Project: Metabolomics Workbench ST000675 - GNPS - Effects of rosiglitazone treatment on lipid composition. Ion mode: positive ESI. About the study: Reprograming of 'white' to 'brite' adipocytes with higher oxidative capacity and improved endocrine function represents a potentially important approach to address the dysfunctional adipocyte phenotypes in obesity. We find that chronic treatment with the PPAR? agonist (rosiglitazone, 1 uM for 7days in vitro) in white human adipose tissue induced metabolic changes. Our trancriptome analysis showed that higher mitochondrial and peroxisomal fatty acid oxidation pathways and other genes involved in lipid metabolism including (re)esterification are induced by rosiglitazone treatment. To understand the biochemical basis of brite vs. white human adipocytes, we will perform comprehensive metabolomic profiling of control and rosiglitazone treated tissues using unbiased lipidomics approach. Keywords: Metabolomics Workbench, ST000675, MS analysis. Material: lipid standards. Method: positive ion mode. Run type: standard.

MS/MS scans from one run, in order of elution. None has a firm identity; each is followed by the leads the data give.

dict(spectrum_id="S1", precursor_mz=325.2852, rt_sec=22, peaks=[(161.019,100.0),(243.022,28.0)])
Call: Best ion formula, uncertain: C19H37N2O2+. This scan alone may not settle the call. Much of the strong signal is not assigned to this ion.

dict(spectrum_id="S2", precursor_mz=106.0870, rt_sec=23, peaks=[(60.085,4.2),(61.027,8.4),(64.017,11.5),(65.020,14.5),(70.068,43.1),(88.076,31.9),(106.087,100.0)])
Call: Neutral losses: H2O to 88.076. Small ions: 88.076 C4H10NO+. No confident formula. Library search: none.

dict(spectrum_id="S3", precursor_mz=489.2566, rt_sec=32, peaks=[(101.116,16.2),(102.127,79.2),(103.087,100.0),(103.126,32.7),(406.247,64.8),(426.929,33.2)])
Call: Small ions: 103.087 C4H11N2O+, 102.127 C6H16N+. No confident formula. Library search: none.

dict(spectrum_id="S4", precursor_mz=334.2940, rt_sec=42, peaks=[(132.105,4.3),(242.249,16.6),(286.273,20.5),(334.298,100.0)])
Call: Best ion formula, uncertain: C18H40NO4+. Confidence 0.54.
Peak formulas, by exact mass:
  m/z 242.249 C15H32NO+
  m/z 286.273 C17H36NO2+
  m/z 334.298 C18H40NO4+ precursor

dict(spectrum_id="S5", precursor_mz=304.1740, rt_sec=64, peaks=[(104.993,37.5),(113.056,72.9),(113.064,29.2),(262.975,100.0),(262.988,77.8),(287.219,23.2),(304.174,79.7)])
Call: Best ion formula, uncertain: C14H26NO6+. This spectrum alone may not be enough to confirm it. Much of the strong signal is not assigned to this ion.

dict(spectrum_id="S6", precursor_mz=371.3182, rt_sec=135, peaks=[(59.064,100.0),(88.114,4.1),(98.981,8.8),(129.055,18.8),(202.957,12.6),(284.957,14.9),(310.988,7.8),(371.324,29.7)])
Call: Best ion formula, uncertain: C22H43O4+. This scan alone may not settle the call.

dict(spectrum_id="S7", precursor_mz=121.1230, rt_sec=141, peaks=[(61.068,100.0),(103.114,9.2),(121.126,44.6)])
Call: Best ion formula, uncertain: C6H17O2+. Much of the strong signal is not assigned to this ion.

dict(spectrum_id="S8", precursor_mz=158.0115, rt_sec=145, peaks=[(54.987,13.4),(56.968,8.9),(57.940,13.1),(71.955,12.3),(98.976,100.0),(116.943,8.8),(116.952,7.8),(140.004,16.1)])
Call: Reads as inorganic or metal-containing ion. Confidence 0.80.

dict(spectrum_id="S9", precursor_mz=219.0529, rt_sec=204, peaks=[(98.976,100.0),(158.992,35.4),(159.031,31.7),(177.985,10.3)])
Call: Reads as metal adduct ion. Confidence 0.60.

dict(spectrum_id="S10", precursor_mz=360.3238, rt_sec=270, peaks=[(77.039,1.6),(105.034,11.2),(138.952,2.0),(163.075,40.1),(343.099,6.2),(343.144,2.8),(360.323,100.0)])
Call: Best ion formula, uncertain: C22H43NNaO+. Another ion of the same compound would help confirm this.

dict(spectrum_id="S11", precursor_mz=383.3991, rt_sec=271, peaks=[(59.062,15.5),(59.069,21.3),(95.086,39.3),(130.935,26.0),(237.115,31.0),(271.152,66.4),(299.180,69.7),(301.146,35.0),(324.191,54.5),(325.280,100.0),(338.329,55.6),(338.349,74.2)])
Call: Best ion formula, uncertain: C24H51N2O+. This scan alone may not settle the call.

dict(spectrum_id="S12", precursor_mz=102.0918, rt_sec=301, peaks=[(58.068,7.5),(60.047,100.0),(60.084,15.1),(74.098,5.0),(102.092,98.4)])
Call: Best ion formula, uncertain: C5H12NO+.

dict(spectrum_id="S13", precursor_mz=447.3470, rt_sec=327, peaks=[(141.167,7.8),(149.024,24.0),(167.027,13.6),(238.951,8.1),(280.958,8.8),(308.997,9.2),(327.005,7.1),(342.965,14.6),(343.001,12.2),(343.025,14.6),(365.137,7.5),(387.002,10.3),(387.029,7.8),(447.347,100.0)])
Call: [M+H]+ of C28H46O4; a weak lead is Didecyl phthalate, CCCCCCCCCCOC(=O)c1ccccc1C(=O)OCCCCCCCCCC or something close to it.

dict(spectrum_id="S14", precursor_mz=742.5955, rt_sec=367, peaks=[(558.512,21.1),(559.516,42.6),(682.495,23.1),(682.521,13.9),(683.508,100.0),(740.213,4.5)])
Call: Formula candidates: C46H80NO6+ (73% of fragment height). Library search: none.

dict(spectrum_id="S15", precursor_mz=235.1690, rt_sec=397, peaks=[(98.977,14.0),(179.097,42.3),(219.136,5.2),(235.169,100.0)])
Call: Best ion formula, uncertain: C15H23O2+.

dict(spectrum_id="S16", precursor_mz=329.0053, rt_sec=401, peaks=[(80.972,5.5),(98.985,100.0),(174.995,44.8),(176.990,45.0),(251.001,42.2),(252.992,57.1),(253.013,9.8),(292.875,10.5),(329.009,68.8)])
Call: No confident formula. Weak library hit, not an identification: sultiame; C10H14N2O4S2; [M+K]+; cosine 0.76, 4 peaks.

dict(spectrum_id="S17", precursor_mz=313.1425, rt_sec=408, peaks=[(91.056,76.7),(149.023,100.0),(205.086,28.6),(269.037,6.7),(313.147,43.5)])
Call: Likely Benzyl butyl phthalate, CCCCOC(=O)c1ccccc1C(=O)OCc1ccccc1 or a close isomer (C19H20O4, [M+H]+). Likely class: Benzene and substituted derivatives. Confidence 0.81.
Possible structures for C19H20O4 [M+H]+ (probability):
  Benzyl butyl phthalate, CCCCOC(=O)c1ccccc1C(=O)OCc1ccccc1 (0.45)
  something else (0.55)
Peak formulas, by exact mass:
  m/z 91.056 C7H7+
  m/z 149.023 C8H5O3+
  m/z 205.086 C12H13O3+
  m/z 313.147 C19H21O4+ precursor

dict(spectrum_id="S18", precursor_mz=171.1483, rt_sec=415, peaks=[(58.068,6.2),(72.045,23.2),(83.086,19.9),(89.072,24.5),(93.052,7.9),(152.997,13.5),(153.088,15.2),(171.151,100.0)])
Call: [M+H]+ of C9H18N2O; best candidate, uncertain: 3-Cyclohexyl-1,1-dimethylurea, CN(C)C(=O)NC1CCCCC1. Confidence 0.61.
Possible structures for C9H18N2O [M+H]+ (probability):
  3-Cyclohexyl-1,1-dimethylurea, CN(C)C(=O)NC1CCCCC1 (0.61)
  something else (0.39)
Peak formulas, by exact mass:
  m/z 72.045 C3H6NO+
  m/z 83.086 C6H11+
  m/z 89.072 C3H9N2O+
  m/z 171.151 C9H19N2O+ precursor

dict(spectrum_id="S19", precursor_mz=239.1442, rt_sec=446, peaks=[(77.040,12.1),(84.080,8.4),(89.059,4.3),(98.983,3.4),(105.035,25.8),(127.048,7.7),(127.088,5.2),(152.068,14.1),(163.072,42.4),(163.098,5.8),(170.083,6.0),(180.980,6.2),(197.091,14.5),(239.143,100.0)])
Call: Small ions: 89.059 C4H9O2+. No confident formula. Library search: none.

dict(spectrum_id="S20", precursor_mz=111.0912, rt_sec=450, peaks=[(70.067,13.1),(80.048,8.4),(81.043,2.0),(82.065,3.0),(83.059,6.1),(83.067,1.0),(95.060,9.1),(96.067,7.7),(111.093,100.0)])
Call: Ion formula C6H11N2+; adduct and structure open. Confidence 1.00.
Peak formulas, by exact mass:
  m/z 80.048 C5H6N+
  m/z 82.065 C5H8N+
  m/z 95.060 C5H7N2+
  m/z 111.093 C6H11N2+ precursor

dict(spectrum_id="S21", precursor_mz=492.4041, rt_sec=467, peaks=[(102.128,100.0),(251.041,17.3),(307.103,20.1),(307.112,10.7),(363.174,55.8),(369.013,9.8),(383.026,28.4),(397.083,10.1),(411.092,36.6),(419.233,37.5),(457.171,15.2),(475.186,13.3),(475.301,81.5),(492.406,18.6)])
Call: Best ion formula, uncertain: C30H54NO4+. This spectrum alone may not be enough to confirm it. Much of the strong signal is not assigned to this ion.

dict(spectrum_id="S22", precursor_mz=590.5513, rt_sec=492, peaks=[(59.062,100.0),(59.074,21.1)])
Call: Best ion formula, uncertain: C38H72NO3+. Another ion of the same compound would help confirm this.

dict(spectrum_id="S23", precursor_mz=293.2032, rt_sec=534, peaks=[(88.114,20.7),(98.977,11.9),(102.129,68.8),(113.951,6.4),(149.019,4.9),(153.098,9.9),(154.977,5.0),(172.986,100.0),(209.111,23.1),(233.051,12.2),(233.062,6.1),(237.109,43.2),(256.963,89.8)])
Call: Small ions: 102.129 C6H16N+, 88.114 C5H14N+. No confident formula. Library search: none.

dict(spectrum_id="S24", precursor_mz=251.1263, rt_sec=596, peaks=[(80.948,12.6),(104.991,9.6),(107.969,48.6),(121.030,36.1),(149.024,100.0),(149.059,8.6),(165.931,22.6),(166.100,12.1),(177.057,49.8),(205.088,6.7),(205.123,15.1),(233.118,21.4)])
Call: Neutral losses: H2O to 233.118, CH2O2 to 205.123. No confident formula. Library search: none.

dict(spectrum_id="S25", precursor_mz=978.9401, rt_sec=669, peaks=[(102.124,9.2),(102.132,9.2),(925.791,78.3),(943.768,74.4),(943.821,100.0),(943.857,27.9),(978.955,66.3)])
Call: Best ion formula, uncertain: C62H124NO6+.

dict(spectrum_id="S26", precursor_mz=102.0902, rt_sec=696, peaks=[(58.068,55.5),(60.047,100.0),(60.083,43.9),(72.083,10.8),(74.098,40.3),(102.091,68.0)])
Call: Best ion formula, uncertain: C5H12NO+.

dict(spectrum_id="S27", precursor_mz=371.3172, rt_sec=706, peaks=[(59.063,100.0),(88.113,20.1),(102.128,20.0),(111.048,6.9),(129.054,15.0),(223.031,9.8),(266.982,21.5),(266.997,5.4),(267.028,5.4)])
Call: Small ions: 102.128 C6H16N+, 88.113 C5H14N+. No confident formula. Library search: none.

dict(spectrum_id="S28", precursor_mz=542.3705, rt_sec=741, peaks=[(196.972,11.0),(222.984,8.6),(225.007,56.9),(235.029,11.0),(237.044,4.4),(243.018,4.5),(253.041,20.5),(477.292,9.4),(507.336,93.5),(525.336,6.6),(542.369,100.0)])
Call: Neutral losses: H2O + NH3 to 507.336. Formula candidates: C26H58NO6P2+ (93% of fragment height). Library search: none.

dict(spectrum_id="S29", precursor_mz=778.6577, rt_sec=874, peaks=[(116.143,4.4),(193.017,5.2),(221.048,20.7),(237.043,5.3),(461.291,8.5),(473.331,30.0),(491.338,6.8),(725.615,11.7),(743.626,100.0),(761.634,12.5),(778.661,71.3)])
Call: Neutral losses: NH3 to 761.634, H2O + NH3 to 743.626. No confident formula. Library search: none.
